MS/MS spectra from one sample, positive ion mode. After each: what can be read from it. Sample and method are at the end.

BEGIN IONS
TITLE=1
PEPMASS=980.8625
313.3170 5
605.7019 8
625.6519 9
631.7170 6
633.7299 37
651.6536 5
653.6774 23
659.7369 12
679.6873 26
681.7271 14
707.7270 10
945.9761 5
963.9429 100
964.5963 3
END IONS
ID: Ion formula probably C63H114NO6+. This scan alone may not settle the call. It comes off at 4309 s.

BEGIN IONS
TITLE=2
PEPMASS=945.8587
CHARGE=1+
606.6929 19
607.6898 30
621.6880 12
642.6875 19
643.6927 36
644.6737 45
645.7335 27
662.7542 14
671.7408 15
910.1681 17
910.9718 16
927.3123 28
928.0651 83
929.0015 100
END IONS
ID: Ion formula probably C59H113N2O6+. Another ion of the same compound would help confirm this. It comes off at 4312 s.

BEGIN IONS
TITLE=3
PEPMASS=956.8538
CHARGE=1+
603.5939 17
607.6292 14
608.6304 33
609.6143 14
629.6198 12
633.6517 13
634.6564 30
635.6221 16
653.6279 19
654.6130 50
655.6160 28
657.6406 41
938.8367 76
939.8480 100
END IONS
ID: Ion formula probably C61H112NO6+. What was isolated is the M+2 isotope of that ion. It comes off at 4313 s.

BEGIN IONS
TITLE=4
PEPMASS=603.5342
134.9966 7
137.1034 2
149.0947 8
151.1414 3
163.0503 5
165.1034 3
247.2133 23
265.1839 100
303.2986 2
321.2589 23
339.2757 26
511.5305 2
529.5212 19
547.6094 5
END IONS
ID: The ion is C39H71O4+. This scan alone may not settle the call. It comes off at 4316 s.

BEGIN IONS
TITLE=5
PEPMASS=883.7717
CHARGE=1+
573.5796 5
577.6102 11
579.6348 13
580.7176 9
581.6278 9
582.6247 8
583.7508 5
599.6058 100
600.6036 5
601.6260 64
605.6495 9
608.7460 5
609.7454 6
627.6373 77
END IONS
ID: The ion is C55H104NaO6+. This scan alone may not settle the call. It comes off at 4320 s.

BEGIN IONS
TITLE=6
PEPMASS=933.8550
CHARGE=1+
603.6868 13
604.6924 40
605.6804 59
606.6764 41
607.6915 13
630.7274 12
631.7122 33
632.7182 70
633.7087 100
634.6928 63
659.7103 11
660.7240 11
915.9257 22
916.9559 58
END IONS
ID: Ion formula probably C58H113N2O6+. This scan alone may not settle the call. It comes off at 4321 s.

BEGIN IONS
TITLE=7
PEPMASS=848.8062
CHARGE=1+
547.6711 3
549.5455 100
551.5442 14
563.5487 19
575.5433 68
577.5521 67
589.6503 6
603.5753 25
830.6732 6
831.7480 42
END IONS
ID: Ion formula probably C54H106NO5+. This scan alone may not settle the call. It comes off at 4324 s.

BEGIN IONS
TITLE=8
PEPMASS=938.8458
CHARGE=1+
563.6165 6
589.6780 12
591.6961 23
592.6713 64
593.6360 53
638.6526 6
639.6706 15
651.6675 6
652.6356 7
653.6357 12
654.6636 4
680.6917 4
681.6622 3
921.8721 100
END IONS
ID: Ion formula probably C61H110NO5+. What was isolated is the M+2 isotope of that ion. It comes off at 4327 s.

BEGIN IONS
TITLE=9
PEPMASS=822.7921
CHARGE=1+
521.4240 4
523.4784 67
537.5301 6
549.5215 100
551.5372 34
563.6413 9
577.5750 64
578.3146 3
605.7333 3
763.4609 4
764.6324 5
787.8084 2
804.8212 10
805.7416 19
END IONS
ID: Ion formula probably C52H104NO5+. This scan alone may not settle the call. It comes off at 4327 s.

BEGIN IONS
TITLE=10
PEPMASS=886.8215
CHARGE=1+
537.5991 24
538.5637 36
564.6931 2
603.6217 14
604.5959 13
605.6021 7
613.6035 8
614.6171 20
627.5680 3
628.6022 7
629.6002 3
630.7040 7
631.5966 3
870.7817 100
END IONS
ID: Ion formula probably C57H108NO5+. This scan alone may not settle the call. It comes off at 4329 s.

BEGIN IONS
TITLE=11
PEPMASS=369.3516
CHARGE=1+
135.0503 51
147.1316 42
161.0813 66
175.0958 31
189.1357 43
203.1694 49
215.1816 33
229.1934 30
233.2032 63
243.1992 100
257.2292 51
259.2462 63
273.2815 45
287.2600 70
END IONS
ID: Ion formula probably C27H45+. This scan alone may not settle the call. Some main peaks are unassigned, so the spectrum may be mixed. It comes off at 4329 s.

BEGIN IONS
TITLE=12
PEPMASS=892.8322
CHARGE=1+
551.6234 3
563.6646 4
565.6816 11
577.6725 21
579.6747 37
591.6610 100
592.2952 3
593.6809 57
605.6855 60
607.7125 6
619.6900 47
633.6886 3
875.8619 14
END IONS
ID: Ion formula probably C56H110NO6+. It comes off at 4332 s.

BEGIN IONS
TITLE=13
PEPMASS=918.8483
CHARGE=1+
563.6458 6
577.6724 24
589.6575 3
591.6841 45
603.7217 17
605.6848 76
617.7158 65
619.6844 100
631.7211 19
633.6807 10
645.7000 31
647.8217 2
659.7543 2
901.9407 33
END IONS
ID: Ion formula probably C58H112NO6+. This scan alone may not settle the call. It comes off at 4332 s.

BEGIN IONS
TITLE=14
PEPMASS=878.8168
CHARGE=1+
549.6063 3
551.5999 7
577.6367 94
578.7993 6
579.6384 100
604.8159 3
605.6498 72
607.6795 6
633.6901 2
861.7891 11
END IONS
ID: Ion formula probably C55H108NO6+. It comes off at 4333 s.

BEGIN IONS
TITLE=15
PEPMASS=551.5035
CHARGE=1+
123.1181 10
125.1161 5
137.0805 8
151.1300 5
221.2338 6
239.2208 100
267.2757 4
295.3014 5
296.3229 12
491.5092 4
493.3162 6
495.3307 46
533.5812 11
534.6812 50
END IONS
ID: The ion is C35H67O4+. This scan alone may not settle the call. It comes off at 4333 s.

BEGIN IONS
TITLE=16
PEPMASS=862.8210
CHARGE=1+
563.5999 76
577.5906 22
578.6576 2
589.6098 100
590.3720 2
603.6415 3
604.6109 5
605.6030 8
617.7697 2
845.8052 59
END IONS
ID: Ion formula probably C55H108NO5+. This scan alone may not settle the call. It comes off at 4335 s.

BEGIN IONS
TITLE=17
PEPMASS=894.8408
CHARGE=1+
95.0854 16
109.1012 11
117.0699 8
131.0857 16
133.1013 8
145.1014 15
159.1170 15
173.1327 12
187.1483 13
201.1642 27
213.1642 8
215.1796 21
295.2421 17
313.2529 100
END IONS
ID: Ion formula probably C56H110NO6+. It comes off at 4337 s.

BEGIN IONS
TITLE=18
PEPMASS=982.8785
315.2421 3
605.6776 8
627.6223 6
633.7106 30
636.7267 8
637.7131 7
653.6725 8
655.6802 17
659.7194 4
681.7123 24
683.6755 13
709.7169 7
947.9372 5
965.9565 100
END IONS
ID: Ion formula probably C63H116NO6+. This scan alone may not settle the call. Some main peaks are unassigned, so the spectrum may be mixed. It comes off at 4339 s.

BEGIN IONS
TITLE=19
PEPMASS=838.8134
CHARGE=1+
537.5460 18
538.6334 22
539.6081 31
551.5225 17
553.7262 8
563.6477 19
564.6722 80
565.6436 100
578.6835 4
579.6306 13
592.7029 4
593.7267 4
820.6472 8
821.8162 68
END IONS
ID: Ion formula probably C53H106NO5+. What was isolated is the M+2 isotope of that ion. It comes off at 4340 s.

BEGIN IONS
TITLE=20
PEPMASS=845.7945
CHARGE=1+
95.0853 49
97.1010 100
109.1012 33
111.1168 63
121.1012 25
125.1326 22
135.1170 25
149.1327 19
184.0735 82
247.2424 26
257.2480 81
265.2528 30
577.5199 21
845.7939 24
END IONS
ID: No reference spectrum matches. Formula: undetermined. By mass alone: 149.1327 C11H17+, 135.1170 C10H15+, 125.1326 C9H17+, 121.1012 C9H13+, 111.1168 C8H15+, 109.1012 C8H13+, 97.1010 C7H13+, 95.0853 C7H11+. It comes off at 4341 s.

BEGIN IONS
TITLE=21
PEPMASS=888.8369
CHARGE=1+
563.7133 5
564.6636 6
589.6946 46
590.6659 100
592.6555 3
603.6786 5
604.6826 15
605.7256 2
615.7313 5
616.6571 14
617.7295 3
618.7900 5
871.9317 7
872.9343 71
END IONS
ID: Ion formula probably C57H110NO5+. This scan alone may not settle the call. It comes off at 4343 s.

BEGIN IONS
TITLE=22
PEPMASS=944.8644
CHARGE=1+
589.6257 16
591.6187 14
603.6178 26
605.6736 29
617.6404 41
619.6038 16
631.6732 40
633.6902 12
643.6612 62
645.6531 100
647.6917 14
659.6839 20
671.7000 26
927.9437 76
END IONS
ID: The ion is C60H114NO6+. It comes off at 4343 s.

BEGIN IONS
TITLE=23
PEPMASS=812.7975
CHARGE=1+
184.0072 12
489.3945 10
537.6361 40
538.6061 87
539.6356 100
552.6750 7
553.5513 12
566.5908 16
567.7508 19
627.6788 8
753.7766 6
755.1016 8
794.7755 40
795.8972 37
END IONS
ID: Ion formula probably C51H104NO5+. What was isolated is the M+2 isotope of that ion. It comes off at 4346 s.

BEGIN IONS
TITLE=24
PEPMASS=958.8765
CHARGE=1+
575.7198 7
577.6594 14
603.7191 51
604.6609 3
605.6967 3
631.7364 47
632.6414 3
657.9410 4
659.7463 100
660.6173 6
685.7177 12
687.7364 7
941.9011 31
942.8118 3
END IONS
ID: Ion formula probably C61H116NO6+. This scan alone may not settle the call. It comes off at 4348 s.

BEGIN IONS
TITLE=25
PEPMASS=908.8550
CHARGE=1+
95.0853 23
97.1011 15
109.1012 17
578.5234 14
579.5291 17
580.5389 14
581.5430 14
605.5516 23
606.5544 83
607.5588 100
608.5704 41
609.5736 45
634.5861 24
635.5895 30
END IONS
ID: The ion is C57H112NO6+. What was isolated is the M+2 isotope of that ion. It comes off at 4350 s.

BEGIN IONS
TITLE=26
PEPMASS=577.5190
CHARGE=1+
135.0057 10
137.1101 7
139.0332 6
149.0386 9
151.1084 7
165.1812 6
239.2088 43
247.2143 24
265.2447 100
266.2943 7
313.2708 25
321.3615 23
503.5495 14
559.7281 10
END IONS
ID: The ion is C37H69O4+. This scan alone may not settle the call. It comes off at 4350 s.

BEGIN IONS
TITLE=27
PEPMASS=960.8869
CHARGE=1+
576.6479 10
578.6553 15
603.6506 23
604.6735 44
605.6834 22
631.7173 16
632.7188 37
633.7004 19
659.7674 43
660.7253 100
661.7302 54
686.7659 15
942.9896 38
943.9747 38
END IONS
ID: Ion formula probably C61H116NO6+. What was isolated is the M+2 isotope of that ion. It comes off at 4352 s.

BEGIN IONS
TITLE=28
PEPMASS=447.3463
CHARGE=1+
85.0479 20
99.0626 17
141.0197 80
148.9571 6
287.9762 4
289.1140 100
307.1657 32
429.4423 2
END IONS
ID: Ion formula probably C28H47O4+. This scan alone may not settle the call. Some main peaks are unassigned, so the spectrum may be mixed. It comes off at 4352 s.

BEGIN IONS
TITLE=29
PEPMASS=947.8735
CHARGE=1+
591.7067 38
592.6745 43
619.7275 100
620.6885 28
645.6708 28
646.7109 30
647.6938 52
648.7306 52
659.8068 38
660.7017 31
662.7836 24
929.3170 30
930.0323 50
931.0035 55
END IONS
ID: Ion formula probably C59H115N2O6+. Another ion of the same compound would help confirm this. It comes off at 4354 s.

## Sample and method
Sample origin: Homo sapiens
Instrument: LTQ Orbitrap Velos
Study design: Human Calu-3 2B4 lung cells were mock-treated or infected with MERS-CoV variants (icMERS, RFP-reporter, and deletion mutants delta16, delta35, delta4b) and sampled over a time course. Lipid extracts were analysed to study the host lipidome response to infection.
Run details: method: lipidomics, positive mode; material: Calu-3 2B4 cells; treatment: mock infection; time: 7 hours
Project: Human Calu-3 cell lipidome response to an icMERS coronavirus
